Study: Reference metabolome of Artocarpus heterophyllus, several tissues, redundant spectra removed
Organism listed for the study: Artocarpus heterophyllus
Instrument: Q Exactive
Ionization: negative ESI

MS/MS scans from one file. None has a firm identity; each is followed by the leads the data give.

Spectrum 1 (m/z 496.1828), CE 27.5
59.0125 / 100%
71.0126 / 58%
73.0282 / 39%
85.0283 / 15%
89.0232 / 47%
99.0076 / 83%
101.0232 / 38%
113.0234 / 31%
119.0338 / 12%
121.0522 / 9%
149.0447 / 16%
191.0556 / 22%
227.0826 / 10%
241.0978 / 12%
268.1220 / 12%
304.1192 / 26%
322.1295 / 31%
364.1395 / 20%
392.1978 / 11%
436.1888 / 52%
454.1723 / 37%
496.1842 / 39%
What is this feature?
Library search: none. Formula: undetermined. Neutral losses: C2H2O to 454.1723. Small ions: 121.0522 C5H5N4-.

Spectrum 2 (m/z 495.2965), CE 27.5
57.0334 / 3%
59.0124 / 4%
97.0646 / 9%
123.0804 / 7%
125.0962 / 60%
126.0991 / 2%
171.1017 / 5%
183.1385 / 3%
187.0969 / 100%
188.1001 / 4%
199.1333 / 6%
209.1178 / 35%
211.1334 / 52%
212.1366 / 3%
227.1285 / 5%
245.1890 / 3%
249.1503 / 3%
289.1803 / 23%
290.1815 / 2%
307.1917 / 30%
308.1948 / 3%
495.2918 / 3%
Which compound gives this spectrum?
C27H43O8-; most likely C27H44O8 as [M-H]-. No structure assigned.

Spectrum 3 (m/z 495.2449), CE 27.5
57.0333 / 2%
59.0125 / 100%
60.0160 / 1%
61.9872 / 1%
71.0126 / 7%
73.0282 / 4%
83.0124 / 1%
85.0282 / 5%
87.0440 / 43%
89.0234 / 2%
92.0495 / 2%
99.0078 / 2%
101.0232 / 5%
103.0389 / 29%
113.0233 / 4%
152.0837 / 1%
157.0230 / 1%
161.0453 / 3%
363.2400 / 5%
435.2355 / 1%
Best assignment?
Composition C22H39O12-; not identified further.

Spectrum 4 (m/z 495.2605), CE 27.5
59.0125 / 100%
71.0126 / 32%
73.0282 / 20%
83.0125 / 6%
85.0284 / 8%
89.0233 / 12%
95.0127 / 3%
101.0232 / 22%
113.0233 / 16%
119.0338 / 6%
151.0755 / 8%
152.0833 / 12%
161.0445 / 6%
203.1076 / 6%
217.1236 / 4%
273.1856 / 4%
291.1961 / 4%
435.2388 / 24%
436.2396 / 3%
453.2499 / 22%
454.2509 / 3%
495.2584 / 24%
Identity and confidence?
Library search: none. Formula: undetermined. Neutral losses: C2H2O to 453.2499. Small ions: 152.0833 C7H10N3O-.

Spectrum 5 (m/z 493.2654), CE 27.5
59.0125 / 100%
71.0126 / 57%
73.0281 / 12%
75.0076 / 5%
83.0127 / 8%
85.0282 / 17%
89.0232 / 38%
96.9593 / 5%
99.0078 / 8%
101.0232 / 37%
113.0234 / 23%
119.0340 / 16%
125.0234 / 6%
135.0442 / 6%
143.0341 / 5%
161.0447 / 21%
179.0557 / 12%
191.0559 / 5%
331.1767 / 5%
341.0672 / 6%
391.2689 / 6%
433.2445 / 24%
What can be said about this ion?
Best ion formula, uncertain: C23H41O11-. The call may need more than this one scan.

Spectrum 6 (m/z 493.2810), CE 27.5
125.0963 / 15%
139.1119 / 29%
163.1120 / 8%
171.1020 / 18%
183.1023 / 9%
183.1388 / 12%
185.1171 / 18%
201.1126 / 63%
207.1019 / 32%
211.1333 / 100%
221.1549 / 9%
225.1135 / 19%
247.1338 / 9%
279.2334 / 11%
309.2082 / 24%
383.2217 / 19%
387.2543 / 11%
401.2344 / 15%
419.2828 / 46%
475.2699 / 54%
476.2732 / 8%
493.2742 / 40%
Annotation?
C27H41O8-; most likely C27H42O8 as [M-H]-. No structure assigned.

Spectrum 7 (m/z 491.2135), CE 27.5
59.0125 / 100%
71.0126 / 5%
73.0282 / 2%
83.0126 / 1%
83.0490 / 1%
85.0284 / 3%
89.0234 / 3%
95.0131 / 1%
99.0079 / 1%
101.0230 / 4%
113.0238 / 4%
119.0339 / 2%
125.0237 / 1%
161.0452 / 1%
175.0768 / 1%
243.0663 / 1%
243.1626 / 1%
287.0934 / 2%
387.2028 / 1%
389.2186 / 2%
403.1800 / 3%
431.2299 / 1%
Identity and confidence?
Best ion formula, uncertain: C22H35O12-. The call may need more than this one scan.

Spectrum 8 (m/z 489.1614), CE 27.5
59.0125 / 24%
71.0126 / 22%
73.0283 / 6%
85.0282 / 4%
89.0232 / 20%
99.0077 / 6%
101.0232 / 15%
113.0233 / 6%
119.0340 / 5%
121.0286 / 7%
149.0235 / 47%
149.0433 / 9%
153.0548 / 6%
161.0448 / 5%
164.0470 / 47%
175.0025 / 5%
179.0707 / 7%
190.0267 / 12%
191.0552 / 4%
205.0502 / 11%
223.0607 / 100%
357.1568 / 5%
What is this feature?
Composition C21H29O13-; not identified further.

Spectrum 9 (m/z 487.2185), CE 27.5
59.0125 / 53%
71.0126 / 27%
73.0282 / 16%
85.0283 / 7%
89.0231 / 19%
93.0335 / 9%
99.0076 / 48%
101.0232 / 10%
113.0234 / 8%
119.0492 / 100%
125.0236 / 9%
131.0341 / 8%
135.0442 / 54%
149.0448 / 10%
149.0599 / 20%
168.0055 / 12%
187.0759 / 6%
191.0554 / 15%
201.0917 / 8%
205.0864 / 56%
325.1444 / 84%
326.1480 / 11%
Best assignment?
Composition C23H35O11-; not identified further.

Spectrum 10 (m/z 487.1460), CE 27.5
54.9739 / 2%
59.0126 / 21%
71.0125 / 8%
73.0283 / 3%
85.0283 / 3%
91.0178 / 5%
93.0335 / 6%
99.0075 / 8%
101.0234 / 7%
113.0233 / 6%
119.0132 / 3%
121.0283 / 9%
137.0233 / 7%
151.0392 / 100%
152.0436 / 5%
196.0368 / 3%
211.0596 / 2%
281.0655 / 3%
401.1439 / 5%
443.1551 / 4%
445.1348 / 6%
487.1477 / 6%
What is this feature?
C21H27O13-; most likely C21H28O13 as [M-H]-. No structure assigned.

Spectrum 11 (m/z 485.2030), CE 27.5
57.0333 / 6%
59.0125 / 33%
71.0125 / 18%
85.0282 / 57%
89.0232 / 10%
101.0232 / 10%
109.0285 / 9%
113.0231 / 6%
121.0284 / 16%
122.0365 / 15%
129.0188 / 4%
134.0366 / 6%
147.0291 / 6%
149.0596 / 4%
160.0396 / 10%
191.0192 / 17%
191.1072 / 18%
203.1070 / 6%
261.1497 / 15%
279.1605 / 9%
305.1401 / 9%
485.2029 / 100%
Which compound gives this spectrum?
C23H33O11-; most likely C23H34O11 as [M-H]-. No structure assigned.

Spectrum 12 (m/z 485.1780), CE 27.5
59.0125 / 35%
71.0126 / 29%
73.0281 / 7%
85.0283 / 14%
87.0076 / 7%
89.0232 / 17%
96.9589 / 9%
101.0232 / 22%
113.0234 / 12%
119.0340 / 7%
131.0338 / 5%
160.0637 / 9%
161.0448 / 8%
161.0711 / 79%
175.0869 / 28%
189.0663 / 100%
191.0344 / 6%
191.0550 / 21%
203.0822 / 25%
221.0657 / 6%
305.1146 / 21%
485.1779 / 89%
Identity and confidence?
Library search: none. Formula: undetermined. Neutral losses: C6H12O6 to 305.1146. Small ions: 160.0637 C7H6N5-.

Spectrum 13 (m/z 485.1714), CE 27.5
58.0285 / 9%
74.0234 / 16%
85.0281 / 9%
86.0237 / 8%
96.9589 / 42%
99.0552 / 15%
109.0284 / 9%
121.0282 / 14% = C5H3N3O-•
122.0363 / 23% = C5H4N3O-
126.0372 / 19%
128.0343 / 36%
143.0452 / 48%
179.0454 / 14%
191.1070 / 28% = C10H13N3O-•
210.0878 / 13%
254.0778 / 27%
272.0888 / 37% = C10H14N3O6-
279.1605 / 13% = C16H23O4-
323.1500 / 100% = C17H23O6-
324.1538 / 9%
467.1595 / 10%
485.1707 / 33% = C20H29N4O8S- precursor
Annotation?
C20H29N4O8S-; most likely C20H30N4O8S as [M-H]-. No structure assigned. Confidence 0.78.

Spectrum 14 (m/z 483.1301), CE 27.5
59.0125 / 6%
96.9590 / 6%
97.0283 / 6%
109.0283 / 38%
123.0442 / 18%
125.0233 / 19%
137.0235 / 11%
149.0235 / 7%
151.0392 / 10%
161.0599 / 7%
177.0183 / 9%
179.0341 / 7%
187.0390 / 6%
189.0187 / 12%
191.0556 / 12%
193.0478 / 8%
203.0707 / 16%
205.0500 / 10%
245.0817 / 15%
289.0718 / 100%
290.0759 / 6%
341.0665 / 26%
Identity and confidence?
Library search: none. Formula: undetermined.

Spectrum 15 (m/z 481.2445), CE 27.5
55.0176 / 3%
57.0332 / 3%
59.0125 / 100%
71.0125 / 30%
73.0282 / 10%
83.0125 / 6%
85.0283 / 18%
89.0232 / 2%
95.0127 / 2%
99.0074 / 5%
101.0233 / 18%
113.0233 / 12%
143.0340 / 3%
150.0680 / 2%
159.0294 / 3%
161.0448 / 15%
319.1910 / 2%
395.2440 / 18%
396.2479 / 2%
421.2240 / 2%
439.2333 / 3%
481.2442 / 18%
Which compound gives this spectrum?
Best ion formula, uncertain: C25H37O9-. The call may need more than this one scan.

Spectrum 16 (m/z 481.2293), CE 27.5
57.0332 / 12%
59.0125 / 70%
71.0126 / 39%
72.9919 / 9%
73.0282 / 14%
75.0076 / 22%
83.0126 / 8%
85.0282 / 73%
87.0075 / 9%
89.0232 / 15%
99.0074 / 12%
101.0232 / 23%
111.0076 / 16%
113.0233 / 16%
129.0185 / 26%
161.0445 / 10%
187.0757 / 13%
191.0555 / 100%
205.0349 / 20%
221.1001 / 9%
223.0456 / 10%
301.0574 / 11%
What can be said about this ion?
Composition C21H37O12-; not identified further.

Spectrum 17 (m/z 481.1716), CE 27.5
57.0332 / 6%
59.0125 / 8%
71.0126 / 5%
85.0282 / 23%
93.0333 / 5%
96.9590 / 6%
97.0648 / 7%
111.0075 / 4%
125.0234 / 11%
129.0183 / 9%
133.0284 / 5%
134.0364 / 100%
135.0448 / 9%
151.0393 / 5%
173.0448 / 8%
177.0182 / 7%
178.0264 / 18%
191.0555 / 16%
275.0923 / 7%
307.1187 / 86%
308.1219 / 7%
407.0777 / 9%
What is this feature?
Best ion formula, uncertain: C23H29O11-. The call may need more than this one scan.

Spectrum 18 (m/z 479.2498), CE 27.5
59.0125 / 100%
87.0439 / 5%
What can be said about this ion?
Best ion formula, uncertain: C22H39O11-.

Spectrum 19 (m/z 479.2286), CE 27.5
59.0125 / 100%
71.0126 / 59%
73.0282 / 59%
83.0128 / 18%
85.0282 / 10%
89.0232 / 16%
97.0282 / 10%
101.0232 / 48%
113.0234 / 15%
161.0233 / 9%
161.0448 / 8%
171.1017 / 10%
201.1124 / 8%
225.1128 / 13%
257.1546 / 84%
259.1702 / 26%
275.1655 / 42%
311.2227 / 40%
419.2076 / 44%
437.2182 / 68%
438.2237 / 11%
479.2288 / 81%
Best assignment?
Composition C25H35O9-; not identified further.

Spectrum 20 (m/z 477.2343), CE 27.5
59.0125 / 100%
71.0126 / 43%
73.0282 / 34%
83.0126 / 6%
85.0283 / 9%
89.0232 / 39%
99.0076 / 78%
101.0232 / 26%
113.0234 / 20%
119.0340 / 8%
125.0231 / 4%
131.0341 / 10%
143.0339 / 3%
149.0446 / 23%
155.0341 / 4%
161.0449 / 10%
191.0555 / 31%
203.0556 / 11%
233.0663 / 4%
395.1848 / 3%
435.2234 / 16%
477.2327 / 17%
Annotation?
Best ion formula, uncertain: C22H37O11-. The call may need more than this one scan.

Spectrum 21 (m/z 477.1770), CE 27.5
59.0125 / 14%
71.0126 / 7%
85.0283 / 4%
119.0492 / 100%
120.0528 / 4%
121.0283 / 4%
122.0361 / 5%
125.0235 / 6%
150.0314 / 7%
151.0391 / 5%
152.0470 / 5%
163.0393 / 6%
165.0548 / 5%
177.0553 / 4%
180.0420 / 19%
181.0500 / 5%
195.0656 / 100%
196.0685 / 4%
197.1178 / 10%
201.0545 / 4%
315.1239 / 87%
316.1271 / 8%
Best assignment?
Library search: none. Formula: undetermined. Neutral losses: C6H10O5 to 315.1239. Small ions: 152.0470 C6H6N3O2-, 150.0314 C6H4N3O2-.

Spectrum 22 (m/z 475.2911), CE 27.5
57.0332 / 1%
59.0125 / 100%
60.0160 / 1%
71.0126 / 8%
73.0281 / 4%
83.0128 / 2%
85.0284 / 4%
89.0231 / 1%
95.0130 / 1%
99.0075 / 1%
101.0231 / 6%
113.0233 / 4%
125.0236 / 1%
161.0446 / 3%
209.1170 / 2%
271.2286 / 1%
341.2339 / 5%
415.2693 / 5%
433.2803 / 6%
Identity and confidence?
C24H43O9-; most likely C24H44O9 as [M-H]-. No structure assigned.
